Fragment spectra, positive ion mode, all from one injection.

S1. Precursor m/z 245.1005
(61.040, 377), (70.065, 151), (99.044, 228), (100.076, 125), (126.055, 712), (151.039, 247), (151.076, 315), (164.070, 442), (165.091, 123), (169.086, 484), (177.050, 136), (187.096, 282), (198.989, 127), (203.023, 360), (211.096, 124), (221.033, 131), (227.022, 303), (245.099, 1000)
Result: Mass differences fit C6H10O4 to 99.044. Small ions: 100.076 C5H10NO+, 70.065 C4H8N+. Possible markers: 70.065 (proline immonium). RT = 0.9 min

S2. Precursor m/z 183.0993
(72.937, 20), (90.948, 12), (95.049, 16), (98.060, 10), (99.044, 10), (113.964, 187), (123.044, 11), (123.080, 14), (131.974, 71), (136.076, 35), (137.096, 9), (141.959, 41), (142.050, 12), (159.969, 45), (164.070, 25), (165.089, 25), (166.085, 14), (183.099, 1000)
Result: The ion is C6H11N6O+. A better scan would help confirm this. RT = 1.0 min

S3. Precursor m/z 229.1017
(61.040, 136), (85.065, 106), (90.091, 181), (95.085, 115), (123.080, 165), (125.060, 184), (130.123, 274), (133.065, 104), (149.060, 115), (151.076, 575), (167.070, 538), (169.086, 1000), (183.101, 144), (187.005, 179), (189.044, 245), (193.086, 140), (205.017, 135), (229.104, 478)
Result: Small ions: 95.085 C7H11+, 90.091 C4H12NO+. RT = 0.9 min

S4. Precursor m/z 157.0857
(55.018, 89) <C3H3O+>, (56.965, 66), (69.070, 74) <C5H9+ (loss of C3H4O3)>, (71.050, 89) <C4H7O+ (loss of C4H6O2)>, (78.997, 70), (86.060, 114), (93.070, 146) <C7H9+ (loss of CH2O2 + H2O)>, (97.008, 314), (97.065, 1000) <C6H9O+ (loss of C2H4O2)>, (98.060, 279), (98.068, 85), (99.044, 142) <C5H7O2+ (loss of C3H6O)>, (106.992, 506), (111.044, 119) <C6H7O2+ (loss of C2H6O)>, (111.080, 486) <C7H11O+ (loss of CH2O2)>, (125.003, 998), (139.075, 548) <C8H11O2+ (loss of H2O)>, (157.086, 223) <C8H13O3+ (precursor)>
Result: Likely formula C8H12O3 ([M+H]+, ion C8H13O3+). Confidence 0.74. RT = 1.0 min.
Ranked candidates for C8H12O3 [M+H]+: 6-(2-oxopropyl)oxan-2-one, CC(=O)CC1CCCC(=O)O1 (0.07); 5-butanoyloxolan-2-one, CCCC(=O)C1CCC(=O)O1 (0.05); 3-(3-oxobutyl)oxolan-2-one, CC(=O)CCC1CCOC1=O (0.03); none of these (0.85)

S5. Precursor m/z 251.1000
(71.050, 35) <C4H7O+>, (81.070, 22) <C6H9+>, (87.044, 37) <C4H7O2+>, (97.065, 22) <C6H9O+>, (99.044, 20) <C5H7O2+>, (104.107, 78) <C5H14NO+>, (109.065, 38) <C7H9O+>, (111.081, 23) <C7H11O+>, (127.112, 38) <C8H15O+>, (137.046, 20) <C7H7NO2+•>, (155.107, 98) <C9H15O2+ (loss of CHN2NaO2)>, (179.107, 20), (197.118, 104), (209.079, 131) <C9H14NaO4+ (loss of CH2N2)>, (215.092, 37), (215.129, 62), (232.929, 23), (251.101, 1000) <C10H16N2NaO4+ (precursor)>
Result: Likely formula C10H16N2O4 ([M+Na]+, ion C10H16N2NaO4+). This ion alone may not settle the call. Confidence 0.71. RT = 0.9 min

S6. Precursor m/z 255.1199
(84.960, 58), (87.044, 223) <C4H7O2+>, (89.060, 157) <C4H9O2+>, (93.070, 21) <C7H9+>, (97.065, 59) <C6H9O+>, (114.066, 40), (133.086, 109) <C6H13O3+>, (149.060, 60) <C9H9O2+>, (158.927, 25), (195.099, 21) <C9H16NaO3+ (loss of C2H4O2)>, (210.124, 56), (213.923, 80), (215.058, 19), (219.123, 22) <C10H19O5+ (loss of CHNa)>, (232.928, 73), (239.149, 115), (250.937, 24), (255.120, 1000) <C11H20NaO5+ (precursor)>
Result: Likely formula C11H20O5 ([M+Na]+, ion C11H20NaO5+). A better scan would help confirm this. Confidence 0.72. RT = 1.0 min

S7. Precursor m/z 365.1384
(50.021, 54), (54.946, 58), (57.070, 86) <C4H9+>, (103.074, 76), (110.887, 72), (140.068, 85), (151.039, 153) <C8H7O3+>, (167.070, 693) <C9H11O3+>, (205.085, 78) <C12H13O3+>, (213.270, 71), (224.278, 70), (234.135, 157), (290.882, 80), (303.087, 339), (365.137, 1000) <C20H22NaO5+ (precursor)>
Result: Ion formula probably C20H22NaO5+. A better scan would help confirm this. Confidence 0.56. RT = 0.9 min

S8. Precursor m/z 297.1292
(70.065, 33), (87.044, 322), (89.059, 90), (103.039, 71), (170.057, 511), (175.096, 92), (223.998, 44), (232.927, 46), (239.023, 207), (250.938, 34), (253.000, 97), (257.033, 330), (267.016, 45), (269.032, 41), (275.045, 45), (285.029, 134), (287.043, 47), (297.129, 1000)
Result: Small ions: 103.039 C4H7O3+, 89.059 C4H9O2+, 87.044 C4H7O2+, 70.065 C4H8N+. Possible markers: 89.059 (polyethylene glycol unit). RT = 0.9 min

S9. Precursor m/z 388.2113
(64.948, 58), (74.097, 275) <C4H12N+>, (89.060, 1000), (119.070, 81) <C5H11O3+>, (133.086, 521), (140.068, 640), (163.075, 288) <C10H11O2+>, (177.113, 123), (223.997, 71), (299.060, 126), (371.229, 111)
Result: Ion formula probably C22H30NO5+. A better scan would help confirm this. Confidence 0.75. RT = 0.9 min

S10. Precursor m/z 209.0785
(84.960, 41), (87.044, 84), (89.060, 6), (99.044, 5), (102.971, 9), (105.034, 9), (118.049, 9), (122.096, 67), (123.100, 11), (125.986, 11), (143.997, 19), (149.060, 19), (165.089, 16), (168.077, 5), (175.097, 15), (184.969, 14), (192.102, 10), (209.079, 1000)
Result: Mass differences fit CO2 to 165.089. Small ions: 89.060 C4H9O2+, 87.044 C4H7O2+. RT = 0.9 min

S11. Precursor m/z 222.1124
(58.066, 323) <C3H8N+>, (73.029, 797) <C3H5O2+>, (89.060, 493), (90.977, 188), (91.054, 127) <C7H7+>, (99.044, 265) <C5H7O2+>, (107.085, 101) <C8H11+>, (119.049, 393) <C8H7O+>, (133.086, 138), (135.044, 92) <C8H7O2+ (loss of C4H9NO)>, (163.039, 136) <C9H7O3+ (loss of C3H9N)>, (163.075, 88) <C10H11O2+ (loss of C2H5NO)>, (178.123, 345) <C11H16NO+ (loss of CO2)>, (186.091, 284) <C12H12NO+ (loss of 2 H2O)>, (187.096, 96), (199.997, 100), (204.063, 278), (222.113, 1000) <C12H16NO3+ (precursor)>
Result: Ion formula probably C12H16NO3+. Confidence 0.61. RT = 1.0 min

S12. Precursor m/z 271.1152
(57.070, 44) <C4H9+>, (81.070, 118) <C6H9+>, (84.960, 172), (87.044, 437) <C4H7O2+>, (88.076, 43), (95.049, 47) <C6H7O+>, (95.085, 60) <C7H11+>, (103.039, 227) <C4H7O3+>, (109.065, 44) <C7H9O+>, (131.070, 65) <C6H11O3+>, (133.086, 43) <C6H13O3+>, (192.910, 152), (201.043, 189), (210.922, 45), (219.123, 43) <C10H19O5+ (loss of CHNaO)>, (235.117, 72) <C10H19O6+ (loss of CHNa)>, (248.899, 149), (271.115, 1000) <C11H20NaO6+ (precursor)>
Result: Ion formula probably C11H20NaO6+. Confidence 0.51. RT = 0.9 min

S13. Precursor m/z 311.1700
(71.049, 53) <C4H7O+>, (73.029, 846) <C3H5O2+>, (85.101, 50) <C6H13+>, (87.044, 56) <C4H7O2+>, (89.060, 1000) <C4H9O2+>, (133.086, 522) <C6H13O3+>, (148.090, 52), (177.113, 65) <C8H17O4+>, (193.187, 51), (218.081, 49), (221.080, 62), (239.149, 120) <C10H23O6+ (loss of C3H4O2)>, (271.049, 69)
Result: [M+H]+ of C13H26O8; a weak lead is O=COCCOCCOCCOCCOCCOCCO or something close to it. Confidence 0.52. RT = 0.9 min.
Ranked candidates for C13H26O8 [M+H]+: O=COCCOCCOCCOCCOCCOCCO (0.41); O=C(O)CCOCCOCCOCCOCCOCCO (0.03); none of these (0.56)

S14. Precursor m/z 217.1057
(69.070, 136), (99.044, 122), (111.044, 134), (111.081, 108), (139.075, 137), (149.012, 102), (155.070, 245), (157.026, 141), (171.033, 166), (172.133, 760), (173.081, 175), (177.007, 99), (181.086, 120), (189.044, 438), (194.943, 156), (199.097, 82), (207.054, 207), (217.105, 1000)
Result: Ion formula probably C9H14N4NaO+. A better scan would help confirm this. Some main peaks are unassigned, so the spectrum may be mixed. RT = 0.9 min

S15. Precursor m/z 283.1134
(73.029, 151) <C3H5O2+>, (87.044, 126) <C4H7O2+>, (89.060, 1000) <C4H9O2+>, (121.028, 51) <C7H5O2+>, (133.086, 462) <C6H13O3+>, (163.075, 79) <C10H11O2+>, (177.112, 113) <C8H17O4+>, (239.149, 329), (242.995, 84), (283.115, 916) <C12H20NaO6+ (precursor)>
Result: Ion formula probably C12H20NaO6+. Confidence 0.52. RT = 0.9 min

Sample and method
Species: Homo sapiens
Mass spectrometer: Q Exactive
Study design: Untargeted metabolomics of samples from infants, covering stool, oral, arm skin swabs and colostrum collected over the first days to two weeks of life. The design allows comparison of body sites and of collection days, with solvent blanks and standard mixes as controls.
Run details: time: day 1; method: C18 reverse phase, positive ESI, Q Exactive; extract: ethanol-water (9:1); material: oral cavity swab
Tags: SEED, untargeted metabolomics, fecal
MassIVE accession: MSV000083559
